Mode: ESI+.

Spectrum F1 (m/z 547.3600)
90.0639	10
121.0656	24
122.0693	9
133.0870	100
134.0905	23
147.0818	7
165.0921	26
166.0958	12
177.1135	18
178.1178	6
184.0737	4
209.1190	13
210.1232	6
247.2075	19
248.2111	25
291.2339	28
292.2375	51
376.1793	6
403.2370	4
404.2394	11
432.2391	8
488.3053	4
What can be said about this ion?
Low-mass fragments fit 133.0870 C6H13O3+, 121.0656 C8H9O+. Possible markers: 133.0870 (polyethylene glycol unit). Observed at 21.0 min.

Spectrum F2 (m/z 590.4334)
121.0657	22	C8H9O+
131.0713	5	C6H11O3+
133.0870	100
147.0816	11	C10H11O+
149.0972	5	C10H13O+
165.0922	31	C10H13O2+
177.1135	25
191.1081	5	C12H15O2+
209.1190	13	C12H17O3+
221.1407	3
247.2077	42	C17H27O+
273.2238	6	C19H29O+
291.2343	73	C19H31O2+
335.2607	5
447.2624	7	C22H39O9+ (loss of C9H21N)
573.4048	4
Best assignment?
Tentatively CCCCCCCCCc1ccc(OCCOCCOCCOCCOCCOCCOCCOCCO)cc1 or a related isomer (C31H56O9, [M+NH4]+). Observed at 21.0 min.
Candidates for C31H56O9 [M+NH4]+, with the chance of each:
- CCCCCCCCCc1ccc(OCCOCCOCCOCCOCCOCCOCCOCCO)cc1, p=0.32
- CCCCCCC(C)(C)c1ccc(OCCOCCOCCOCCOCCOCCOCCOCCO)cc1, p=0.06
- CCC(C)CCC(CC)c1ccc(OCCOCCOCCOCCOCCOCCOCCOCCO)cc1, p=0.04
- CCCCC(CCCC)c1ccc(OCCOCCOCCOCCOCCOCCOCCOCCO)cc1, p=0.04
- CCCCCC(C)(CC)c1ccc(OCCOCCOCCOCCOCCOCCOCCOCCO)cc1, p=0.03
- not listed, p=0.51

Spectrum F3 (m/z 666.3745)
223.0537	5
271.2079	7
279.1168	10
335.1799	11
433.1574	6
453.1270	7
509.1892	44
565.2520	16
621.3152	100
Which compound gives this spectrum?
Losses from the precursor: C2H7N to 621.3152. Candidate ion formulas, none certain: C35H58NO7P2+ 0.47. Observed at 21.1 min.

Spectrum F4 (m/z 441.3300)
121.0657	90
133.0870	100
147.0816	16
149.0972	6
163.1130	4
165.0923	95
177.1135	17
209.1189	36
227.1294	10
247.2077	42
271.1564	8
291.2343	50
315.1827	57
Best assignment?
Low-mass fragments fit 149.0972 C10H13O+, 133.0870 C6H13O3+, 121.0657 C8H9O+. Possible markers: 133.0870 (polyethylene glycol unit). Observed at 21.8 min.

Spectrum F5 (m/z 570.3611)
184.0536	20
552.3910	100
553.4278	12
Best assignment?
Ion formula C30H53NO7P+; adduct and structure open. This scan alone may not settle the call. Much of the strong signal is not assigned to this ion. Observed at 21.9 min.

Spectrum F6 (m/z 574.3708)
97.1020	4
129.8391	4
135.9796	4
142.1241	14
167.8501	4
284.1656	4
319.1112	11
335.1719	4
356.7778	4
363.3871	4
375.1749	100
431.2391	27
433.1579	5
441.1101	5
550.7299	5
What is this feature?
Low-mass fragments fit 142.1241 C8H16NO+. Candidate ion formulas, none certain: C33H53NO5P+ 0.26. Observed at 22.0 min.

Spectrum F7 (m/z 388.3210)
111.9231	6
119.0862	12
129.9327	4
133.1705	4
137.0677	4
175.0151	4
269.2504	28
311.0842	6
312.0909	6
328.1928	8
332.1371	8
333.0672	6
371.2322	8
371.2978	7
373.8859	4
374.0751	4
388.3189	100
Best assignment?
Low-mass fragments fit 119.0862 C9H11+. Candidate ion formulas, none certain: C20H42N3O4+ 0.20. Observed at 23.0 min.

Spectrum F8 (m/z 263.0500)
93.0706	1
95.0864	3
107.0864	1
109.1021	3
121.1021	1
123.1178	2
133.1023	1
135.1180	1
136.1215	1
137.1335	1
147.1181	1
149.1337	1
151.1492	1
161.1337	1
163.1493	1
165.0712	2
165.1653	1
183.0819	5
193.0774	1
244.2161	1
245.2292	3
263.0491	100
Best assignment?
Losses from the precursor: HPO3 to 183.0819, H3PO4 to 165.0712. Low-mass fragments fit 93.0706 C7H9+. Observed at 23.3 min.

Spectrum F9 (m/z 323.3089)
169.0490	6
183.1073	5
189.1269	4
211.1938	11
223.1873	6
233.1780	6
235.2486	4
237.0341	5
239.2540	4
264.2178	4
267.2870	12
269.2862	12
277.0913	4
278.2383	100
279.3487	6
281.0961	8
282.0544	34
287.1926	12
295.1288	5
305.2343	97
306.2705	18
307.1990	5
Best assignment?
Best ion formula, uncertain: C20H39N2O+. Much of the strong signal is not assigned to this ion. Observed at 23.9 min.

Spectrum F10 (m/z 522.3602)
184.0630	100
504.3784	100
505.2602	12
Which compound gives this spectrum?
Ion formula C26H53NO7P+; adduct and structure open. This scan alone may not settle the call. Much of the strong signal is not assigned to this ion. Observed at 24.1 min.

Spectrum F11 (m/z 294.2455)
93.0706	5	C7H9+
95.0500	6	C6H7O+ (loss of C12H25NO)
95.0864	11	C7H11+ (loss of C11H21NO2)
109.1022	8	C8H13+ (loss of C10H19NO2)
119.0866	9	C9H11+ (loss of C9H21NO2)
123.1179	15	C9H15+ (loss of C9H17NO2)
133.1022	7	C10H13+ (loss of C8H19NO2)
135.1181	5	C10H15+ (loss of C8H17NO2)
137.0972	28	C9H13O+ (loss of C9H19NO)
141.1285	27	C9H17O+ (loss of C9H15NO)
147.1182	5	C11H15+ (loss of C7H17NO2)
151.1129	7	C10H15O+ (loss of C8H17NO)
154.1239	14	C9H16NO+ (loss of C9H16O)
165.1288	8	C11H17O+ (loss of C7H15NO)
179.1445	27	C12H19O+ (loss of C6H13NO)
193.1603	66	C13H21O+ (loss of C5H11NO)
231.2132	5	C17H27+ (loss of CH5NO2)
249.2235	29	C17H29O+ (loss of CH3NO)
259.2077	10	C18H27O+ (loss of H2O + NH3)
276.2347	9	C18H30NO+ (loss of H2O)
277.2185	100	C18H29O2+ (loss of NH3)
294.2451	36	C18H32NO2+ (precursor)
Identity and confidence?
Best ion formula, uncertain: C18H32NO2+. Observed at 24.1 min.

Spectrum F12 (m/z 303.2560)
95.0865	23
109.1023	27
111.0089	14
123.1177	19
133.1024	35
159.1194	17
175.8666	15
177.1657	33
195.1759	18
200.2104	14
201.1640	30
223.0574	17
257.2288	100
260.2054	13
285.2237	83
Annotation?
Best ion formula, uncertain: C17H35O4+. Another ion of the same compound would help confirm this. Observed at 24.8 min.

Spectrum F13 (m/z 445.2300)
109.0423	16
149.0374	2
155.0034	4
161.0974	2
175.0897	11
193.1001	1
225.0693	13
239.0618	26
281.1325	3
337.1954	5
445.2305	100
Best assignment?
Candidate ion formulas, none certain: C22H39O5P2+ 0.15. Observed at 24.9 min.

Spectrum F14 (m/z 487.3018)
187.0143	7
263.0483	6	C13H12O4P+
280.9971	100
319.1115	42	C17H20O4P+ (loss of C12H24)
375.1743	96	C21H28O4P+ (loss of C8H16)
393.1839	10
475.0242	3
Best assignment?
Likely formula C29H43O4P ([M+H]+, ion C29H44O4P+). This scan alone may not settle the call. Observed at 25.2 min.
Candidates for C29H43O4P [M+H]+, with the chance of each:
- CC(C)(C)c1cc2c(c(C(C)(C)C)c1)OP(=O)(O)Oc1c(cc(C(C)(C)C)cc1C(C)(C)C)C2, p=0.43
- CC(C)(C)c1ccc2c(C(C)(C)C)c1Cc1c(C(C)(C)C)ccc(c1C(C)(C)C)OP(=O)(O)O2, p=0.03
- COP1(=O)Oc2c(cc(C(C)(C)C)cc2C(C)(C)C)-c2cc(C(C)(C)C)cc(C(C)(C)C)c2O1, p=0.03
- CC(C)(C)c1cc2c(c(C(C)(C)C)c1)Cc1c(cc(C(C)(C)C)cc1C(C)(C)C)OP(=O)(O)O2, p=0.03
- not listed, p=0.48

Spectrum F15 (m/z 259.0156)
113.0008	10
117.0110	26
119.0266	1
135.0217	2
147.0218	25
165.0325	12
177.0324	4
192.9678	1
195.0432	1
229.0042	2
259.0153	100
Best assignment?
Probably not a sample metabolite as such: calcium adduct ion, CaC5H14NO6Cl+. Observed at 25.3 min.

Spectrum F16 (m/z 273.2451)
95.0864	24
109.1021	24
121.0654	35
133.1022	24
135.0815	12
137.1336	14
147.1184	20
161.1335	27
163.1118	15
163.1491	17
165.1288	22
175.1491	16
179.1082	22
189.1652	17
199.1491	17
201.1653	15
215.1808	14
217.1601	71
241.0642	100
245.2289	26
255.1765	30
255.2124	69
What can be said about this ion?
Unknown. Observed at 25.8 min.

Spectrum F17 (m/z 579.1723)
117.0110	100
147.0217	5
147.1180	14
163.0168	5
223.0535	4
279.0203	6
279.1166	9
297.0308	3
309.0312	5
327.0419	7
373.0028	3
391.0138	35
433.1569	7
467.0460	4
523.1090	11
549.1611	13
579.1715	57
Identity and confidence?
Losses from the precursor: CH2O to 549.1611, C4H8 to 523.1090. Low-mass fragments fit 147.1180 C11H15+. Observed at 25.8 min.

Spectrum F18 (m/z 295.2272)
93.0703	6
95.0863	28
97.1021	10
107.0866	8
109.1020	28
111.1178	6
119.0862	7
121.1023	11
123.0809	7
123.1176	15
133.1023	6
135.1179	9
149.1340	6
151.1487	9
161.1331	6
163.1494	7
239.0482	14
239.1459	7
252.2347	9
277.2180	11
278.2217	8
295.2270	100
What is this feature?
Low-mass fragments fit 163.1494 C12H19+, 149.1340 C11H17+, 135.1179 C10H15+, 133.1023 C10H13+, 123.1176 C9H15+, 121.1023 C9H13+, 119.0862 C9H11+, 111.1178 C8H15+, 109.1020 C8H13+, 107.0866 C8H11+, 97.1021 C7H13+, 95.0863 C7H11+, 93.0703 C7H9+. Observed at 25.9 min.

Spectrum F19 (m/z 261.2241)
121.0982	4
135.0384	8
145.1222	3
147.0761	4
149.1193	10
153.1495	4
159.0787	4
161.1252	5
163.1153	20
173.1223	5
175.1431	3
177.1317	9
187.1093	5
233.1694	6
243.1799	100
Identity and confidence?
Best ion formula, uncertain: C18H29O+. Another ion of the same compound would help confirm this. Much of the strong signal is not assigned to this ion. Observed at 26.0 min.

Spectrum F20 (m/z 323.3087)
95.0863	100	C7H11+
97.1022	32	C7H13+
107.0871	14	C8H11+
109.1019	98	C8H13+
111.0817	17	C7H11O+
111.1170	22	C8H15+
119.0857	16	C9H11+
121.1019	36	C9H13+
123.0809	16	C8H11O+
123.1178	81	C9H15+
135.1172	20	C10H15+ (loss of C10H24N2O)
137.1332	46	C10H17+ (loss of C10H22N2O)
155.1075	15
163.1492	25	C12H19+ (loss of C8H20N2O)
165.1288	16	C11H17O+ (loss of C9H22N2)
177.1637	26
179.1791	17
203.1804	15
251.0373	17
295.0281	17
305.0320	20
305.2861	26
Best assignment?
Best ion formula, uncertain: C20H39N2O+. Observed at 26.3 min.

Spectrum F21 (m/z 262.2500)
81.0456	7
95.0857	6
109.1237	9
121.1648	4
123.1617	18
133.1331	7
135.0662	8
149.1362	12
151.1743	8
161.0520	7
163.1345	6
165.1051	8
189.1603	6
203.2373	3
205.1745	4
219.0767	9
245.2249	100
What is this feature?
Unassigned. Observed at 27.0 min.

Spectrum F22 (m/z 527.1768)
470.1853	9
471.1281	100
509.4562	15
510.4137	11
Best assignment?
Candidate ion formulas, none certain: C19H31N2O15+ 0.09. Observed at 27.1 min.

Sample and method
Source: Mus musculus
Mass spectrometer: LTQ Orbitrap Velos
Preparation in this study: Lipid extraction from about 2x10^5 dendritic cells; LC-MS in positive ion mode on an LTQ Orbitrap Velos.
Sample: time: 24 h; method: lipidomics, positive mode, LTQ Orbitrap Velos; treatment: West Nile virus wild type (WNV-NY); material: dendritic cells
Project: Mouse dendritic cell lipidome response to wild-type West Nile virus (WNV-NY)
